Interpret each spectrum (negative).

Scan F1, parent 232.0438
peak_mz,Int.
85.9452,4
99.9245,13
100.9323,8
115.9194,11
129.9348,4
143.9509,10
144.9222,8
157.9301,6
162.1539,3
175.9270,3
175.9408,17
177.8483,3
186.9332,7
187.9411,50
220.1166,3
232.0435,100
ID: Reads as inorganic or metal-containing ion. The spectrum may be mixed. Elutes at 11.6 min. CE 21.5.

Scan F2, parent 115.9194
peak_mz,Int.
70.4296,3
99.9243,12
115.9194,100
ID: Reads as inorganic or metal-containing ion. This scan alone may not settle the call. Elutes at 11.7 min. CE 21.5.

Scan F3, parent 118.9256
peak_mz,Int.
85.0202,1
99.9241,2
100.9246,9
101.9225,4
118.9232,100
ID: Reads as inorganic or metal-containing ion. The spectrum may be mixed. Elutes at 11.6 min. CE 21.5.

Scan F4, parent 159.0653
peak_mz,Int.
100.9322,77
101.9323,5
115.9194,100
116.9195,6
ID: Reads as inorganic or metal-containing ion. The spectrum may be mixed. Elutes at 11.6 min. CE 21.5.

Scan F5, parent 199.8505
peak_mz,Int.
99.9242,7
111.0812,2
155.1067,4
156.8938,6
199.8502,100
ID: Reads as inorganic or metal-containing ion. This scan alone may not settle the call. Elutes at 11.6 min. CE 21.5.

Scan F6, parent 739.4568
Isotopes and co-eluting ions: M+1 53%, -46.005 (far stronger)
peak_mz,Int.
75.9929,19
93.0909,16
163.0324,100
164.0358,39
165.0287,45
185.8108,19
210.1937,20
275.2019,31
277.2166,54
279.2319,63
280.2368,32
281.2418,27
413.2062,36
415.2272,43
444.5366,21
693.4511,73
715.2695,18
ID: Tentative composition C40H68O10P-. Elutes at 11.6 min. CE 21.5.

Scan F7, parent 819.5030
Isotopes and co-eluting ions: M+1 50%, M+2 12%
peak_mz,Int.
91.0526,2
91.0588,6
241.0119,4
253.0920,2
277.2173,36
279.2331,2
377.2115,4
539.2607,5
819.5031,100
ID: Tentatively the lipid PI 33:2 (C42H77O13P, [M-H]-). Elutes at 11.6 min. CE 21.5.
Assigned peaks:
  241.0119 C6H10O8P-
  253.0920 C9H17O8-
  277.2173 C18H29O2-
  279.2331 C18H31O2-
  377.2115 C25H29O3-
  819.5031 precursor

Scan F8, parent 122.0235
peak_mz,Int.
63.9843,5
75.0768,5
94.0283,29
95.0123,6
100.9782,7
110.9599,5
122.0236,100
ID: Precursor loses HCN to 95.0123, CO to 94.0283. Elutes at 11.6 min. CE 21.5.

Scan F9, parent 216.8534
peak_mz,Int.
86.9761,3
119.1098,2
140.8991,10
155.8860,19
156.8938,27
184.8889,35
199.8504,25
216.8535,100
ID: Reads as inorganic or metal-containing ion. Elutes at 11.6 min. CE 21.5.

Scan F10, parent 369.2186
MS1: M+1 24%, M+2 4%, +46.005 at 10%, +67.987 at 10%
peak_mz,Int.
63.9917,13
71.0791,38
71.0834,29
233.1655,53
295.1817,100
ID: Tentative composition C22H29N2O3-. This scan alone may not settle the call. Elutes at 11.6 min. CE 21.5.
Assigned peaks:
  233.1655 C14H21N2O- (C8H8O2 lost)
  295.1817 C19H23N2O- (C3H6O2 lost)

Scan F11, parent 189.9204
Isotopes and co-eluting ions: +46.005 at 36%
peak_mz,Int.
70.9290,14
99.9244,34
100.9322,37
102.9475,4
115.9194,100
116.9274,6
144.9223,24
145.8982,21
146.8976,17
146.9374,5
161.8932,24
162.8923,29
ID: Reads as inorganic or metal-containing ion. Elutes at 11.6 min. CE 21.5.

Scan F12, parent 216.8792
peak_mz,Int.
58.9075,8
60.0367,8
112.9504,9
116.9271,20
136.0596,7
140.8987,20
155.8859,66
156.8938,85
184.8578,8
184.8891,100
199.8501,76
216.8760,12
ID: Reads as inorganic or metal-containing ion. The spectrum may be mixed. Elutes at 11.6 min. CE 21.5.

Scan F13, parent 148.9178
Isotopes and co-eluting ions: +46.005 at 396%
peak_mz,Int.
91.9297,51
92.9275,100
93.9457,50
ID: Reads as inorganic or metal-containing ion. This scan alone may not settle the call. Elutes at 11.6 min. CE 21.5.

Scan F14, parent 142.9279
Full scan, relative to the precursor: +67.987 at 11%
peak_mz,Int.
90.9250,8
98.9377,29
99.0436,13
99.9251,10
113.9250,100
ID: Reads as inorganic or metal-containing ion. Elutes at 11.6 min. CE 21.5.

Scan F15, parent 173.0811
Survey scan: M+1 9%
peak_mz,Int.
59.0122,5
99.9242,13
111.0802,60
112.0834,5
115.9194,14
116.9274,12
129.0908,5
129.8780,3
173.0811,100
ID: Reads as inorganic or metal-containing ion. This scan alone may not settle the call. Elutes at 11.6 min. CE 21.5.

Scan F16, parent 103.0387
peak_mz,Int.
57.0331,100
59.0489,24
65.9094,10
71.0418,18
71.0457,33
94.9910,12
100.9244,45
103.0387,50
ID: Precursor loses CH2O2 to 57.0331. The spectrum may be mixed. Elutes at 11.6 min. CE 21.5.

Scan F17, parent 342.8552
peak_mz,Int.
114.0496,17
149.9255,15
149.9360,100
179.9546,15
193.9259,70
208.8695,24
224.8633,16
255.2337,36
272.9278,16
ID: Reads as inorganic or metal-containing ion. This scan alone may not settle the call. Elutes at 11.6 min. CE 21.5.

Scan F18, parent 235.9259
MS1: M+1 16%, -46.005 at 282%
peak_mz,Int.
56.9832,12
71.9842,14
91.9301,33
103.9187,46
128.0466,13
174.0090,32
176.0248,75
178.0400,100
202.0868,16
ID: Reads as inorganic or metal-containing ion. This scan alone may not settle the call. Elutes at 11.6 min. CE 21.5.

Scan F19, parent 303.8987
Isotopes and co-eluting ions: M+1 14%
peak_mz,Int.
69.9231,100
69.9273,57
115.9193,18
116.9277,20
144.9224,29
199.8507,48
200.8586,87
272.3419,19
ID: Reads as inorganic or metal-containing ion. Elutes at 11.6 min. CE 21.5.

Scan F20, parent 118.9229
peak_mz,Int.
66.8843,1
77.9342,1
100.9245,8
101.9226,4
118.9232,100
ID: Reads as inorganic or metal-containing ion. The spectrum may be mixed. Elutes at 11.6 min. CE 21.5.

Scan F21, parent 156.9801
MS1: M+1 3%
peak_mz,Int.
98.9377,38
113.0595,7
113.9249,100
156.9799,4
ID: Reads as inorganic or metal-containing ion. Elutes at 11.6 min. CE 21.5.

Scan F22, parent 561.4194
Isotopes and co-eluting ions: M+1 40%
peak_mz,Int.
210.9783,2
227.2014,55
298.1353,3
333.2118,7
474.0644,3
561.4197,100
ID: Tentative composition C31H61O6S-. This scan alone may not settle the call. Elutes at 11.6 min. CE 21.5.
Assigned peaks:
  227.2014 C14H27O2-
  561.4197 precursor

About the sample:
Organism: Solanum lycopersicum
Acquired on: Thermo Q Exactive Plus Orbitrap
Method: C30 reversed phase, negative mode
Extract: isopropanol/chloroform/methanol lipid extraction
Strain: Moneymaker
Material: roots
Treatment: hypoxia (48 h waterlogging)
This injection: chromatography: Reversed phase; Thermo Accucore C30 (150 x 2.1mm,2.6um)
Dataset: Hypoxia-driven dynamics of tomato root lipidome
